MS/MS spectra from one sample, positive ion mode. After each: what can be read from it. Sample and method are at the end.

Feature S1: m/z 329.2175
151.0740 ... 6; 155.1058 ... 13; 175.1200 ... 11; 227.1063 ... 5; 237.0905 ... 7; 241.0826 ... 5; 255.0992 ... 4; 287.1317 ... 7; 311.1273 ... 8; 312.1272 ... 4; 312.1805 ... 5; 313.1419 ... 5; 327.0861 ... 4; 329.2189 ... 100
Ion formula C15H29N4O4+; adduct and structure open. A better scan would help confirm this. RT 177 s.

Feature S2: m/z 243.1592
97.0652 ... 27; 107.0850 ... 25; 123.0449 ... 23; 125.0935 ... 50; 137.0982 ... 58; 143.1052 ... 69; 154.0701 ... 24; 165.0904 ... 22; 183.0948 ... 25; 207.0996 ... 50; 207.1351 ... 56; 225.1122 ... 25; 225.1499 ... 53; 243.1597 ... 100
Ion formula probably C13H23O4+. RT 177 s.

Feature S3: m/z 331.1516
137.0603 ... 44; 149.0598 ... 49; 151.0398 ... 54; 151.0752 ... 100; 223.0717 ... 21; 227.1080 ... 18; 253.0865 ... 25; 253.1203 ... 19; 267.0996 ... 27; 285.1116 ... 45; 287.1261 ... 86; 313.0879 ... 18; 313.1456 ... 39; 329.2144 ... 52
Formula candidates: C19H23O5+, score 0.31. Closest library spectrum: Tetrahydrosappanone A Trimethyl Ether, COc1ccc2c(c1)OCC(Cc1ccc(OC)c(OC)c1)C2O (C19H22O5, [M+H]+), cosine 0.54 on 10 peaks; too weak to name it. RT 178 s.

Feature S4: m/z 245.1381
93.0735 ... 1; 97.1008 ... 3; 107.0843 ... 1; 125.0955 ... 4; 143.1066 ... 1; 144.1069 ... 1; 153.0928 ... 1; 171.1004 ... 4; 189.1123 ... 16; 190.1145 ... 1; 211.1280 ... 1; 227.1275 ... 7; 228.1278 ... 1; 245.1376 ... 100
Ion formula C12H21O5+; adduct and structure open. Estimated probability 0.96. RT 180 s.
Peak assignments: 97.1008 = C7H13+ | 107.0843 = C8H11+ | 125.0955 = C8H13O+ | 143.1066 = C8H15O2+ | 171.1004 = C9H15O3+ loss of C3H6O2 | 189.1123 = C9H17O4+ loss of C3H4O | 227.1275 = C12H19O4+ loss of H2O | 245.1376 = C12H21O5+ (precursor)

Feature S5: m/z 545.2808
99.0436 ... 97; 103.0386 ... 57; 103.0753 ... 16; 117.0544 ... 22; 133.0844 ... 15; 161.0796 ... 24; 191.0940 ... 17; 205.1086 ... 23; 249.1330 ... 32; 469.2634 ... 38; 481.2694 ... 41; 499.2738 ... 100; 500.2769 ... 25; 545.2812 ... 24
Precursor loses CH2O2 to 499.2738. Fragments with one fitting formula: 117.0544 C5H9O3+, 103.0386 C4H7O3+. Formula: undetermined. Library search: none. RT 182 s.

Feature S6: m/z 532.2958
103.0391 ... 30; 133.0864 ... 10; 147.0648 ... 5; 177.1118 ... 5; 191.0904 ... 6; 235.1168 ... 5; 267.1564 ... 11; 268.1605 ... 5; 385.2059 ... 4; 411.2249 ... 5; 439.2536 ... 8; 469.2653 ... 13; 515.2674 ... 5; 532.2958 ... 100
Precursor loses NH3 to 515.2674. Fragments with one fitting formula: 133.0864 C6H13O3+, 103.0391 C4H7O3+. Commonly read as 133.0864 (polyethylene glycol unit), though other structures fit. Formula: undetermined. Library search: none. RT 185 s.

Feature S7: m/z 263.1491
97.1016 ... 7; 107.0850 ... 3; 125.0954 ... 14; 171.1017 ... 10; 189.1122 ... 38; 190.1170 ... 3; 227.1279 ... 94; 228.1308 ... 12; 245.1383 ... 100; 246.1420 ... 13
Tentatively the lipid MG 9:1;O2 (C12H22O6, [M+H]+). Estimated probability 0.51. RT 186 s.
Peak assignments: 97.1016 = C7H13+ | 125.0954 = C8H13O+ | 171.1017 = C9H15O3+ loss of C3H8O3 | 189.1122 = C9H17O4+ loss of C3H6O2 | 227.1279 = C12H19O4+ loss of 2 H2O | 245.1383 = C12H21O5+ loss of H2O

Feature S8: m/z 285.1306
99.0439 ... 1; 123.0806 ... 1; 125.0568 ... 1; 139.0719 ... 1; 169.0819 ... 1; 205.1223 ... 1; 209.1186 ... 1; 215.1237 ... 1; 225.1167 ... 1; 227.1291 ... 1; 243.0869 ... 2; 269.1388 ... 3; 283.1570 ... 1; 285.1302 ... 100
Ion formula probably C12H22NaO6+. A better scan would help confirm this. RT 188 s.

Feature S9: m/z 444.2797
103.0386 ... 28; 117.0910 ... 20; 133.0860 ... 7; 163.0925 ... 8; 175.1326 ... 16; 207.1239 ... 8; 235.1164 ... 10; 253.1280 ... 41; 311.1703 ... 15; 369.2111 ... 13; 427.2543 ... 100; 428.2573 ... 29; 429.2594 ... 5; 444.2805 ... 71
Precursor loses NH3 to 427.2543. Fragments with one fitting formula: 103.0386 C4H7O3+. Formula: undetermined. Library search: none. RT 194 s.

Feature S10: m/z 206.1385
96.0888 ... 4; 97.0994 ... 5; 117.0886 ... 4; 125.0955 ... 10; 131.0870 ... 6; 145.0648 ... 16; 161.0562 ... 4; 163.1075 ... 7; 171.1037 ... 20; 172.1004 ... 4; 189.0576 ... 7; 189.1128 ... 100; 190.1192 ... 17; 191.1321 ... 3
Ion formula C9H20NO4+; adduct and structure open. A better scan would help confirm this. Estimated probability 0.95. RT 194 s.
Peak assignments: 125.0955 = C8H13O+ loss of CH7NO3 | 189.1128 = C9H17O4+ loss of NH3

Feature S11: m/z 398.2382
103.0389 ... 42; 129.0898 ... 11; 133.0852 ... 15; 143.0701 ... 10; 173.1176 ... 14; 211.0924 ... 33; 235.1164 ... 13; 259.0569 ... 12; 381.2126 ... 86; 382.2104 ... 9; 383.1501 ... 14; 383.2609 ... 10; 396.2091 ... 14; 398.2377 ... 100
Precursor loses NH3 to 381.2126. Fragments with one fitting formula: 103.0389 C4H7O3+. Formula candidates: C21H33N3NaO3+, score 0.13. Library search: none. RT 195 s.

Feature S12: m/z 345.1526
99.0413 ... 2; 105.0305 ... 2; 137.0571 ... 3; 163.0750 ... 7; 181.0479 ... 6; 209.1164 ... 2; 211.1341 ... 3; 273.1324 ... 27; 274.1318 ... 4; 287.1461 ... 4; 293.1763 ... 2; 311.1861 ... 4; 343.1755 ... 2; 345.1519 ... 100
Ion C14H26NaO8+, likely [M+Na]+ of C14H26O8; structure open. A better scan would help confirm this. Estimated probability 0.71. RT 196 s.
Peak assignments: 99.0413 = C3H8NaO2+ | 105.0305 = C5H6NaO+ | 137.0571 = C6H10NaO2+ | 163.0750 = C10H11O2+ | 181.0479 = C7H10NaO4+ | 209.1164 = C12H17O3+ | 211.1341 = C12H19O3+ | 287.1461 = C12H24NaO6+ loss of C2H2O2 | 345.1519 = C14H26NaO8+ (precursor)

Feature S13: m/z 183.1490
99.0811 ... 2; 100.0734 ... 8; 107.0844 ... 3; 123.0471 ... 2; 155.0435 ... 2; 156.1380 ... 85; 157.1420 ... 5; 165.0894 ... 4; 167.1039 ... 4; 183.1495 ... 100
Ion C10H19N2O+, likely [M+H]+ of C10H18N2O; structure open. A better scan would help confirm this. Estimated probability 0.92. RT 197 s.
Peak assignments: 107.0844 = C8H11+ loss of C2H8N2O | 156.1380 = C9H18NO+ loss of HCN | 183.1495 = C10H19N2O+ (precursor)

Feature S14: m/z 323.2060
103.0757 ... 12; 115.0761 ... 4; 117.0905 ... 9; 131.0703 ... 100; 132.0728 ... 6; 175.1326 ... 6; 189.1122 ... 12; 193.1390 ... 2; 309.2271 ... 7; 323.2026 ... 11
Ion C15H31O7+, likely [M+H]+ of C15H30O7; structure open. A better scan would help confirm this. Estimated probability 0.90. RT 205 s.
Peak assignments: 103.0757 = C5H11O2+ | 117.0905 = C6H13O2+ | 131.0703 = C6H11O3+ | 175.1326 = C9H19O3+ | 189.1122 = C9H17O4+ | 323.2026 = C15H31O7+ (precursor)
Ranked candidates for C15H30O7 [M+H]+: CC(O)COC(C)COC(C)COC(C)COC(C)C(=O)O (in silico): 0.13 | CC(O)COC(C)COC(C)COC(C)COCCC(=O)O: 0.03 | other: 0.84

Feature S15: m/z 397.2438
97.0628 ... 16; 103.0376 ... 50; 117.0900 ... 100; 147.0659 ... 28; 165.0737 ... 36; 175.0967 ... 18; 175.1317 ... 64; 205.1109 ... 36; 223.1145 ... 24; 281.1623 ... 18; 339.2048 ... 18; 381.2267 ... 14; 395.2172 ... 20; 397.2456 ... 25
Ion C18H37O9+, likely [M+H]+ of C18H36O9; structure open. A better scan would help confirm this. Estimated probability 0.83. RT 206 s.
Peak assignments: 103.0376 = C4H7O3+ | 117.0900 = C6H13O2+ | 147.0659 = C6H11O4+ | 175.0967 = C8H15O4+ | 175.1317 = C9H19O3+ | 397.2456 = C18H37O9+ (precursor)

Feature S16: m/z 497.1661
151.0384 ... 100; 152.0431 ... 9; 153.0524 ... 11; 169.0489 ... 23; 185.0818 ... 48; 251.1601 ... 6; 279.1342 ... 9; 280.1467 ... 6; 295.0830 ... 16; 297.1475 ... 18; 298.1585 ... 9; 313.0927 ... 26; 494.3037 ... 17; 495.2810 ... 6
Tentatively COc1cc(C(=O)OCC2OC(Oc3cc(OC)c(OC)c(OC)c3)C(O)C(O)C2O)ccc1O or a related isomer (C23H28O12, [M+H]+). Class: Tannins. Estimated probability 0.52. RT 208 s.
Peak assignments: 151.0384 = C8H7O3+ | 169.0489 = C8H9O4+ | 185.0818 = C9H13O4+ | 295.0830 = C14H15O7+ | 297.1475 = C19H21O3+ | 313.0927 = C14H17O8+
Ranked candidates for C23H28O12 [M+H]+: COc1cc(C(=O)OCC2OC(Oc3cc(OC)c(OC)c(OC)c3)C(O)C(O)C2O)ccc1O: 0.44 | other: 0.56

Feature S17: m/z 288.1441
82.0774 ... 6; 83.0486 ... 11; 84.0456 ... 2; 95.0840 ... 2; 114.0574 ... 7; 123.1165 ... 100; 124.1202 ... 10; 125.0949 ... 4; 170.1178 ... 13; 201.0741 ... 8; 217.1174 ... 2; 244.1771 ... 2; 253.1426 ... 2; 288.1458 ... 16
Ion formula probably C13H22NO6+. Estimated probability 0.53. RT 209 s.
Peak assignments: 83.0486 = C5H7O+ | 123.1165 = C9H15+ | 125.0949 = C8H13O+ | 170.1178 = C9H16NO2+ | 201.0741 = C9H13O5+ loss of C4H9NO | 288.1458 = C13H22NO6+ (precursor)

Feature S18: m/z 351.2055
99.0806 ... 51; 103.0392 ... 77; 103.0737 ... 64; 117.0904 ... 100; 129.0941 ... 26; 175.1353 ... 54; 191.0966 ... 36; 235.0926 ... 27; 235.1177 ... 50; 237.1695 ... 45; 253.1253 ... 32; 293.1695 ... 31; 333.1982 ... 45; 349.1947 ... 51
Fragments with one fitting formula: 103.0392 C4H7O3+. Formula: undetermined. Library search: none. RT 209 s.

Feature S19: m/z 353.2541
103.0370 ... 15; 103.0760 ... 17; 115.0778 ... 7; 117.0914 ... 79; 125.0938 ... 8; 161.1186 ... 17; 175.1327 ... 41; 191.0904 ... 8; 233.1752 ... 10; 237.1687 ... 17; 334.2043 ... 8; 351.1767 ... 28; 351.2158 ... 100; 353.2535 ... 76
Ion C17H37O7+, likely [M+H]+ of C17H36O7; structure open. A better scan would help confirm this. Estimated probability 0.85. RT 212 s.
Peak assignments: 103.0760 = C5H11O2+ | 117.0914 = C6H13O2+ | 175.1327 = C9H19O3+ | 191.0904 = C8H15O5+ | 233.1752 = C12H25O4+ | 237.1687 = C11H25O5+ | 353.2535 = C17H37O7+ (precursor)

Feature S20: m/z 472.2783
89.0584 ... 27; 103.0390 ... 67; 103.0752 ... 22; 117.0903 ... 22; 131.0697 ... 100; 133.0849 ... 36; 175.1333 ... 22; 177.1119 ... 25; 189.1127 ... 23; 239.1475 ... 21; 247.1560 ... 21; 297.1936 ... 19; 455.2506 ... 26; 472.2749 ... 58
Ion formula probably C21H38N5O7+. The call may need more than this one scan. Estimated probability 0.71. RT 212 s.
Peak assignments: 103.0390 = C4H7O3+ | 103.0752 = C5H11O2+ | 117.0903 = C6H13O2+ | 131.0697 = C6H11O3+ | 133.0849 = C6H13O3+ | 175.1333 = C9H19O3+ | 177.1119 = C8H17O4+ | 247.1560 = C13H19N4O+ | 455.2506 = C21H35N4O7+ loss of NH3 | 472.2749 = C21H38N5O7+ (precursor)

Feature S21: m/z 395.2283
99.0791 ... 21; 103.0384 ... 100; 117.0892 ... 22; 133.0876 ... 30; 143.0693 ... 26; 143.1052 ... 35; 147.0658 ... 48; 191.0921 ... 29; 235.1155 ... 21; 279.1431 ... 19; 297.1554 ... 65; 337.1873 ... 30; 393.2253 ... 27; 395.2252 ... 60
Ion C18H35O9+, likely [M+H]+ of C18H34O9; structure open. Estimated probability 0.79. RT 214 s.
Peak assignments: 99.0791 = C6H11O+ | 103.0384 = C4H7O3+ | 143.0693 = C7H11O3+ | 147.0658 = C6H11O4+ | 191.0921 = C8H15O5+ | 279.1431 = C12H23O7+ | 297.1554 = C12H25O8+ loss of C6H10O | 337.1873 = C15H29O8+ loss of C3H6O | 395.2252 = C18H35O9+ (precursor)

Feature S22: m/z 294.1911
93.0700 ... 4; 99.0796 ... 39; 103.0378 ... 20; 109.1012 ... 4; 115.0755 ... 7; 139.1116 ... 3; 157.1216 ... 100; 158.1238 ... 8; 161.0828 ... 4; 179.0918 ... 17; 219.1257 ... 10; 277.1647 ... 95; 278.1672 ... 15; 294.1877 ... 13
Ion C13H28NO6+, likely [M+NH4]+ of C13H24O6; structure open. Estimated probability 0.88. RT 215 s.
Peak assignments: 93.0700 = C7H9+ | 99.0796 = C6H11O+ | 103.0378 = C4H7O3+ | 109.1012 = C8H13+ | 115.0755 = C6H11O2+ | 157.1216 = C9H17O2+ | 179.0918 = C7H15O5+ | 277.1647 = C13H25O6+ loss of NH3 | 294.1877 = C13H28NO6+ (precursor)

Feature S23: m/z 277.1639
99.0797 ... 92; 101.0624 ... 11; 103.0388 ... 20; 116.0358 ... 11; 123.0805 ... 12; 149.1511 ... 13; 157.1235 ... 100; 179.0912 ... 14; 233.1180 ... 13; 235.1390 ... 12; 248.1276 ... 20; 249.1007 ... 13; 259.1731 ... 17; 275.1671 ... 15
Ion formula C13H25O6+; adduct and structure open. A better scan would help confirm this. RT 216 s.

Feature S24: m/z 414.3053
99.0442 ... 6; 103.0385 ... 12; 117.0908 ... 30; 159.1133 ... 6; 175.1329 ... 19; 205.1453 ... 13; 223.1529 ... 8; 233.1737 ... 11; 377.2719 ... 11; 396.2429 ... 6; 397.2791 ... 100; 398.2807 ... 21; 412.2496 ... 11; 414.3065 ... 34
Precursor loses NH3 to 397.2791. Fragments with one fitting formula: 103.0385 C4H7O3+. Formula candidates: C23H44NO3S+, score 0.12. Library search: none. RT 217 s.

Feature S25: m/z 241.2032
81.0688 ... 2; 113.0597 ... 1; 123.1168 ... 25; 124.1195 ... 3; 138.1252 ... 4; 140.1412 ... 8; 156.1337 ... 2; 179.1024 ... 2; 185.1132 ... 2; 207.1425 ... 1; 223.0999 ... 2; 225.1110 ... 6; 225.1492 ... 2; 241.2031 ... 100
Formula: undetermined. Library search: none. RT 220 s.

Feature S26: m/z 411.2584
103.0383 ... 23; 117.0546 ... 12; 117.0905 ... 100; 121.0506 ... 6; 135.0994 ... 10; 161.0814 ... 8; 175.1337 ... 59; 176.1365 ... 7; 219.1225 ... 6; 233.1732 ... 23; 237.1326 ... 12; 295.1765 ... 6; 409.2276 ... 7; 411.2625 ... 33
Ion formula probably C19H39O9+. Estimated probability 0.71. RT 222 s.
Peak assignments: 103.0383 = C4H7O3+ | 117.0546 = C5H9O3+ | 117.0905 = C6H13O2+ | 121.0506 = C4H9O4+ | 161.0814 = C7H13O4+ | 175.1337 = C9H19O3+ | 219.1225 = C10H19O5+ | 233.1732 = C12H25O4+ | 237.1326 = C10H21O6+ | 295.1765 = C13H27O7+ | 411.2625 = C19H39O9+ (precursor)

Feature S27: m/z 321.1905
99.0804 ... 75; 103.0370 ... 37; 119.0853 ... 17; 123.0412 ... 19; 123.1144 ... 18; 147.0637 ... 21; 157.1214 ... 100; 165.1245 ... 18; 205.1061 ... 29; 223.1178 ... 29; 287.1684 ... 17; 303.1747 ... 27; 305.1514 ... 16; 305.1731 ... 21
Ion formula C15H29O7+; adduct and structure open. Another ion of the same compound would help confirm this. RT 224 s.

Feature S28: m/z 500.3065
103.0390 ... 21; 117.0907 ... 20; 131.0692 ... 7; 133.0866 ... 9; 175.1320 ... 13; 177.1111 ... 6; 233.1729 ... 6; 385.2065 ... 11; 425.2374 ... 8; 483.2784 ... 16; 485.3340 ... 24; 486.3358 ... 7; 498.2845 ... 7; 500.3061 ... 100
Precursor loses NH3 to 483.2784. Fragments with one fitting formula: 133.0866 C6H13O3+, 103.0390 C4H7O3+. Commonly read as 133.0866 (polyethylene glycol unit), though other structures fit. Formula: undetermined. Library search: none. RT 227 s.

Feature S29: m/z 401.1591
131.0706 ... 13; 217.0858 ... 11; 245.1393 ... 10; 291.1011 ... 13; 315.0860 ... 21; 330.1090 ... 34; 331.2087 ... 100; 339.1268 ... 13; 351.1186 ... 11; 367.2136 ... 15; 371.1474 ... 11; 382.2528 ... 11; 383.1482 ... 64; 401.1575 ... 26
Ion C22H25O7+, likely [M+H]+ of C22H24O7; structure open. Estimated probability 0.84. RT 228 s.
Peak assignments: 131.0706 = C6H11O3+ | 217.0858 = C13H13O3+ | 291.1011 = C19H15O3+ | 315.0860 = C17H15O6+ loss of C5H10O | 330.1090 = C18H18O6+• | 371.1474 = C21H23O6+ loss of CH2O | 383.1482 = C22H23O6+ loss of H2O | 401.1575 = C22H25O7+ (precursor)
Ranked candidates for C22H24O7 [M+H]+: Gomisin R, COc1c2c(cc3c1-c1c(cc4c(c1OC)OCO4)C(O)C(C)C(C)C3)OCO2: 0.20 | COc1cc2c(c(O)c1OC)-c1c(cc3c(c1OC)OCO3)CC1COC2C1C: 0.08 | COc1cc2c(c(OC)c1O)C1OC(c3cc4c(c(OC)c3-2)OCO4)C(C)C1C: 0.04 | other: 0.68

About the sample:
Species named by the depositors: Homo sapiens
MS platform: maXis
Preparation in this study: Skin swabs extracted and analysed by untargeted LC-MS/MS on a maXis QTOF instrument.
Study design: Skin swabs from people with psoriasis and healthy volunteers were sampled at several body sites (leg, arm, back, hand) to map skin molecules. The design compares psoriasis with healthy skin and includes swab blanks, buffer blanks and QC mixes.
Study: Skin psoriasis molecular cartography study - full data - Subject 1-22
